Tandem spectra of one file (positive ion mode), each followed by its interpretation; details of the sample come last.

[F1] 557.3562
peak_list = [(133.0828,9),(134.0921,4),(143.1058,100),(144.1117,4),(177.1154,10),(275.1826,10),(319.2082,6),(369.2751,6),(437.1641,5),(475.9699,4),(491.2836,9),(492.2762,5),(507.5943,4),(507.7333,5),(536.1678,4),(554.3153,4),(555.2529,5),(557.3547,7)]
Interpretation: Ion formula probably C26H53O12+. Retention time: 184 s.
Peak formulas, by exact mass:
143.1058 = C8H15O2+
275.1826 = C14H27O5+
319.2082 = C16H31O6+
491.2836 = C24H43O10+ loss of C2H10O2
557.3547 = C26H53O12+ precursor

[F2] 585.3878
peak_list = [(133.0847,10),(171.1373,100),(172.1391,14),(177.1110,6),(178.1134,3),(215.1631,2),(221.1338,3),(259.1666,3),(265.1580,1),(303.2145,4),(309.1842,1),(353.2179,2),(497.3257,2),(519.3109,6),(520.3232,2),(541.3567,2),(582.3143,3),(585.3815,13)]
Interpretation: [M+H]+ of C28H56O12; best candidate, uncertain: CCCCCCCC(=O)OCCOCCOCCOCCOCCOCCOCCOCCOCCOCCO. Retention time: 208 s.
Peak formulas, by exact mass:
133.0847 = C6H13O3+
171.1373 = C10H19O2+
177.1110 = C8H17O4+
303.2145 = C16H31O5+
519.3109 = C26H47O10+ loss of C2H10O2
585.3815 = C28H57O12+ precursor
Chance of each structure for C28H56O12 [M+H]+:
0.53 CCCCCCCC(=O)OCCOCCOCCOCCOCCOCCOCCOCCOCCOCCO
0.11 CCCCC(CC)C(=O)OCCOCCOCCOCCOCCOCCOCCOCCOCCOCCO
0.36 other

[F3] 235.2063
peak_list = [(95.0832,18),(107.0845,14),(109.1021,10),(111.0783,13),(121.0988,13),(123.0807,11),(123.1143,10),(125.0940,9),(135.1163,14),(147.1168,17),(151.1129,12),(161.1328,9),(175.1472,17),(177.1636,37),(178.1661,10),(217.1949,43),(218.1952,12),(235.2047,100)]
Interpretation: Ion formula C16H27O+; adduct and structure open. Retention time: 216 s.

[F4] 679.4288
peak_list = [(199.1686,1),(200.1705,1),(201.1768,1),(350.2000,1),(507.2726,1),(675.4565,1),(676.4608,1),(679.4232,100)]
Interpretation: Ion formula C32H64NaO13+; adduct and structure open. This ion alone may not settle the call. Retention time: 255 s.

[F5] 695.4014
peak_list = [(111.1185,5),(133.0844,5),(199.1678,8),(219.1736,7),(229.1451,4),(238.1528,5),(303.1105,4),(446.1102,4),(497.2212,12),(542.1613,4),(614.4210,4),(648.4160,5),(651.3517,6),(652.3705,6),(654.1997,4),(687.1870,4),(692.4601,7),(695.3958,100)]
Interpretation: Ion formula probably C32H64KO13+. This ion alone may not settle the call. Retention time: 259 s.

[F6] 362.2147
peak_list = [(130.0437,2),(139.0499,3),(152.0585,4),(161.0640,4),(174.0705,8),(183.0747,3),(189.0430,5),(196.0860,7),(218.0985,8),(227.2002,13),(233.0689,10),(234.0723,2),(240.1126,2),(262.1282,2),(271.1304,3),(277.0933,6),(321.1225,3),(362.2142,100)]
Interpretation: Likely calcium adduct ion: CaC16H36NO5+. Retention time: 354 s.

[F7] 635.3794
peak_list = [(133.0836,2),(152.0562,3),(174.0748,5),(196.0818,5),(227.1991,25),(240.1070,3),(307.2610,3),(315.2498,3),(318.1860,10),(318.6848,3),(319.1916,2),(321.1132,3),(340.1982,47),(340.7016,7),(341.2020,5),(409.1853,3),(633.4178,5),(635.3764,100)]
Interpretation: Tentatively CCCCCCCCCCCC(=O)OCCOCCOCCOCCOCCOCCOCCOCCOCCO or a related isomer (C30H60O11, [M+K]+). This ion alone may not settle the call. Retention time: 357 s.
Peak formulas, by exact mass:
227.1991 = C14H27O2+
307.2610 = C20H35O2+
315.2498 = C18H35O4+
409.1853 = C16H34KO9+
635.3764 = C30H60KO11+ precursor

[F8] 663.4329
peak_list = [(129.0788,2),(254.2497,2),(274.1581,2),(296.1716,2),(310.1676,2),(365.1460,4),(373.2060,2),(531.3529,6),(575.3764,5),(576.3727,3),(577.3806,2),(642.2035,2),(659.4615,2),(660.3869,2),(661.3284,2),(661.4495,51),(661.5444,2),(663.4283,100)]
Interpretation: Ion formula probably C32H64NaO12+. This ion alone may not settle the call. Retention time: 363 s.

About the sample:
Source: Cyanobacteria
Instrument: maXis
Preparation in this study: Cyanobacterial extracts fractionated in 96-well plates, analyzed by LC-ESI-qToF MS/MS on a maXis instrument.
Sample metadata: method: LC-ESI-qToF MS/MS, maXis
Data set: Cyanobacteria
